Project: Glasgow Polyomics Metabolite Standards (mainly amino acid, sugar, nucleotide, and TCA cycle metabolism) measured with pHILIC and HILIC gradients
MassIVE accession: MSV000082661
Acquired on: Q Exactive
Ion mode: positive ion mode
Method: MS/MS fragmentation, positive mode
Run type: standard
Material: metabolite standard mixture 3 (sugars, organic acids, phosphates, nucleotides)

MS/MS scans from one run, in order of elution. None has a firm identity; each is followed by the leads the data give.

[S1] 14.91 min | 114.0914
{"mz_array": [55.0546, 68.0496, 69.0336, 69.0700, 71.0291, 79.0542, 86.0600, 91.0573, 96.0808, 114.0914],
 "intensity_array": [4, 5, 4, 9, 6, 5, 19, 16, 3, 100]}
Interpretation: Small ions: 96.0808 C6H10N+, 86.0600 C4H8NO+, 69.0700 C5H9+, 69.0336 C4H5O+, 68.0496 C4H6N+, 55.0546 C4H7+.

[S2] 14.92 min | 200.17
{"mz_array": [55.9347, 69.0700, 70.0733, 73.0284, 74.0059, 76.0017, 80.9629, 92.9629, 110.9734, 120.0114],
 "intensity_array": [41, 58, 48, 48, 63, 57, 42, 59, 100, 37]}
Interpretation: Unknown.

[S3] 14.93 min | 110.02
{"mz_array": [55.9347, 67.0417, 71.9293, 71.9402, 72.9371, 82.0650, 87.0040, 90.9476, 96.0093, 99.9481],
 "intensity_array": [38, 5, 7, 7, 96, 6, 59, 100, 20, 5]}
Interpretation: Likely inorganic or metal-containing ion. Estimated probability 0.80.

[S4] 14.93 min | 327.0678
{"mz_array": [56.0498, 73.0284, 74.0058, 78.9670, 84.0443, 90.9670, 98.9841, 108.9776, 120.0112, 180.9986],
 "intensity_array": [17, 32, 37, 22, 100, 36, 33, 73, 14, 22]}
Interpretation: Small ions: 84.0443 C4H6NO+, 73.0284 C3H5O2+, 56.0498 C3H6N+.

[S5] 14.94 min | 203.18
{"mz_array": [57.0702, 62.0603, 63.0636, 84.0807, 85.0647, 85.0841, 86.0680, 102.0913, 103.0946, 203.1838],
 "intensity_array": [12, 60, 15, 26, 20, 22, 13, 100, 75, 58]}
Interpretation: Possibly a dimer of the ion at 102.0913. Small ions: 57.0702 C4H9+.

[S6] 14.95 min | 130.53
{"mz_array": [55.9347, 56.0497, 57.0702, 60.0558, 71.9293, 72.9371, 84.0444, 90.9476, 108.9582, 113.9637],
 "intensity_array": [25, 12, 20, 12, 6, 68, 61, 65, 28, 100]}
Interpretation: Likely inorganic or metal-containing ion. Estimated probability 0.80.

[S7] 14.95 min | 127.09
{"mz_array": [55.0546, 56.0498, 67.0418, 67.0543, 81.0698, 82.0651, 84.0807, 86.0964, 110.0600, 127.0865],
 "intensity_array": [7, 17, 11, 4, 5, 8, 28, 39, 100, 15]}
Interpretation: No confident match or formula.

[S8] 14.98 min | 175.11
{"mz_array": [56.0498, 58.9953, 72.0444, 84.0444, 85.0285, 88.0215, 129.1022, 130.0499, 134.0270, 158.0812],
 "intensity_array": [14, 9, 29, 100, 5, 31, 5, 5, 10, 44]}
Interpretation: Small ions: 56.0498 C3H6N+.

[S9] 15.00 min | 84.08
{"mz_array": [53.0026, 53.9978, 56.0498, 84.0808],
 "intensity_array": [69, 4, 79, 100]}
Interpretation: Small ions: 56.0498 C3H6N+.

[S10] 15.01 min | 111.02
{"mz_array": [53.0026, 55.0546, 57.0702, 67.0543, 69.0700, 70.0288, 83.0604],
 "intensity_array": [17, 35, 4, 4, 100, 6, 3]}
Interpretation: Unassigned.

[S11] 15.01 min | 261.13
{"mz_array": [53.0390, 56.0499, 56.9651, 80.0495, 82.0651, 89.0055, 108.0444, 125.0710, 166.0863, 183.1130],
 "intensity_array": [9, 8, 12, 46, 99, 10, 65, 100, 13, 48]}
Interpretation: Small ions: 56.0499 C3H6N+, 53.0390 C4H5+.

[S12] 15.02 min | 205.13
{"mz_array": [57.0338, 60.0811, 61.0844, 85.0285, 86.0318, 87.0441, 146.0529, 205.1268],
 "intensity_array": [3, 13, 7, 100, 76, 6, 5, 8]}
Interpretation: Small ions: 60.0811 C3H10N+.

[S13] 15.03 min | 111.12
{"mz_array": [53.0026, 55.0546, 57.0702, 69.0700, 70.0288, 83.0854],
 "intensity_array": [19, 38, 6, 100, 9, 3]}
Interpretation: Unassigned.

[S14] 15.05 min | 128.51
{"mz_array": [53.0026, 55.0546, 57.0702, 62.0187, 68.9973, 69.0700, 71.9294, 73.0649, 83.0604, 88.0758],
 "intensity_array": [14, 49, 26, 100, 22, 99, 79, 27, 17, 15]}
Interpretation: No annotation.

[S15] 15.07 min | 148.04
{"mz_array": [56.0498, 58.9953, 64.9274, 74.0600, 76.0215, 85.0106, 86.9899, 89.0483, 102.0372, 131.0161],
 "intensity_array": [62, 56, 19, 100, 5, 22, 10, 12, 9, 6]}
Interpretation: Small ions: 74.0600 C3H8NO+.

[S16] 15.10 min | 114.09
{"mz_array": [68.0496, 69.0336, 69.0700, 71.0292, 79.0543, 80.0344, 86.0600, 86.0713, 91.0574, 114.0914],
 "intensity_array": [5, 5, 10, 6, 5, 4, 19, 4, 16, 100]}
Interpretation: Small ions: 86.0713 C3H8N3+, 86.0600 C4H8NO+, 69.0700 C5H9+, 69.0336 C4H5O+, 68.0496 C4H6N+.

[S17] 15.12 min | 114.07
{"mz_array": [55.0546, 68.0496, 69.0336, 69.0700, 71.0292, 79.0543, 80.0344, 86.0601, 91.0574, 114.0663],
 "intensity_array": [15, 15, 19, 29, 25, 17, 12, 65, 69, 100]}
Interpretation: Not annotated.

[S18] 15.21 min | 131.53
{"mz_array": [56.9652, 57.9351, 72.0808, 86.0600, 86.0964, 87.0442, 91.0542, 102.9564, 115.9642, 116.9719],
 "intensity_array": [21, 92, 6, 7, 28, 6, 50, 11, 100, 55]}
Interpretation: Unassigned.

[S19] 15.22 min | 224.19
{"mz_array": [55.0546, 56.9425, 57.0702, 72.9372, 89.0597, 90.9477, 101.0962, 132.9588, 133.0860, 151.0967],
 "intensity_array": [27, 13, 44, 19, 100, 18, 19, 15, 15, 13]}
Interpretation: Unknown.

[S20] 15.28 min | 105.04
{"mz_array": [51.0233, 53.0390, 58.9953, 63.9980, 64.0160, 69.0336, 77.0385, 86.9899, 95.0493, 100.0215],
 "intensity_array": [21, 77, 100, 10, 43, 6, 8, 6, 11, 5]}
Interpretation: No annotation.

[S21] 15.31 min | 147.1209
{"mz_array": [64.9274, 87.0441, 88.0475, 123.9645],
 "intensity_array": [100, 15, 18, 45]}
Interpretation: Best ion formula, uncertain: C7H16NO2+. What was isolated is the M+1 isotope of that ion.

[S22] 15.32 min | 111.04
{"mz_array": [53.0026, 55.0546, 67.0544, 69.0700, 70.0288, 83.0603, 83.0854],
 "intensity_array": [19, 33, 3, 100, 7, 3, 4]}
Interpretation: No annotation.

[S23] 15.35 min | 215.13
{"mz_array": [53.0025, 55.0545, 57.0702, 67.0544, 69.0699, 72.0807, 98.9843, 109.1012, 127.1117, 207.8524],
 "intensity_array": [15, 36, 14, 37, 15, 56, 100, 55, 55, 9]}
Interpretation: Small ions: 109.1012 C8H13+, 72.0807 C4H10N+, 69.0699 C5H9+, 67.0544 C5H7+, 57.0702 C4H9+, 55.0545 C4H7+.

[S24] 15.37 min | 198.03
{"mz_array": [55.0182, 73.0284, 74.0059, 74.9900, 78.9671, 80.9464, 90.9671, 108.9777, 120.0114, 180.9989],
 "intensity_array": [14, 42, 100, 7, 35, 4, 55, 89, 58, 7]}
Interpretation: Small ions: 55.0182 C3H3O+.

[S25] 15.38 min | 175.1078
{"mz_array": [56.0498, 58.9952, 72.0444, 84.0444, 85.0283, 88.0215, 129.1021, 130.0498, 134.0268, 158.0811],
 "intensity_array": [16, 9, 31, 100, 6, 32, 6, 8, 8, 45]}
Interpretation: Small ions: 158.0811 C7H12NO3+, 130.0498 C5H8NO3+, 129.1021 C6H13N2O+, 85.0283 C4H5O2+, 84.0444 C4H6NO+, 72.0444 C3H6NO+, 56.0498 C3H6N+.

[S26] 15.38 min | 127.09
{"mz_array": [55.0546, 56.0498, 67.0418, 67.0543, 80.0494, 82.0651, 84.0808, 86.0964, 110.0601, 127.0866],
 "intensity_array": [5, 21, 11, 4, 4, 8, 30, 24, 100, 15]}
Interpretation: Unassigned.

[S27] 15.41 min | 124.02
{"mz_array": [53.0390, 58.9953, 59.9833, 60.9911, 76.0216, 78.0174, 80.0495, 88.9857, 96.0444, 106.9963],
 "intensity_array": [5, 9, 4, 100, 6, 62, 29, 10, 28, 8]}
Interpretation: No confident match or formula.

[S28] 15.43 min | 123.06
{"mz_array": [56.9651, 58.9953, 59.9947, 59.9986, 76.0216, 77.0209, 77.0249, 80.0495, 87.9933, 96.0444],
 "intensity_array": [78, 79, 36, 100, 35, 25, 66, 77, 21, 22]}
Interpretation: Not annotated.

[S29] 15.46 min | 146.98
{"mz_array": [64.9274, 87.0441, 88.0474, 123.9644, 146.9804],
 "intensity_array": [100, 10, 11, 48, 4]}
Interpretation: Likely inorganic or metal-containing ion. Estimated probability 0.80.

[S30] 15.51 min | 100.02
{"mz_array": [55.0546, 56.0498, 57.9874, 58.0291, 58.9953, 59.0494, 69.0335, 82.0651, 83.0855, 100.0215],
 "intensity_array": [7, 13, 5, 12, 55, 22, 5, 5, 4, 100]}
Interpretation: Not annotated.

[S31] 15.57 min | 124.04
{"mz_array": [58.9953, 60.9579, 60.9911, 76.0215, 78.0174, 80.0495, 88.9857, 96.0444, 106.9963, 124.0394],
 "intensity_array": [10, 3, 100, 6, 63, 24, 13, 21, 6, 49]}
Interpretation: Small ions: 96.0444 C5H6NO+, 80.0495 C5H6N+.

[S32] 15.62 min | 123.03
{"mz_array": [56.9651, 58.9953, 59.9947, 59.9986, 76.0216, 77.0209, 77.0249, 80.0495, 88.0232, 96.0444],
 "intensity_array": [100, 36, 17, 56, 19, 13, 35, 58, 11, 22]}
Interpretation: Best ion formula, uncertain: C3H8NO2S+. What was isolated is the M+1 isotope of that ion.

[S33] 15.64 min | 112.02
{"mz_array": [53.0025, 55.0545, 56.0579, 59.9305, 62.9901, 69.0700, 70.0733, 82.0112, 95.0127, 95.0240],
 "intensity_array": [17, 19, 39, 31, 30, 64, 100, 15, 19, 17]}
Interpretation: No confident match or formula.

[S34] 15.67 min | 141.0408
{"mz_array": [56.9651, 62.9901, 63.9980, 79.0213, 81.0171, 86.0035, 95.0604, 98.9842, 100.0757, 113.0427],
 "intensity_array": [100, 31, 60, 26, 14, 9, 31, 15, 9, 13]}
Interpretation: No annotation.
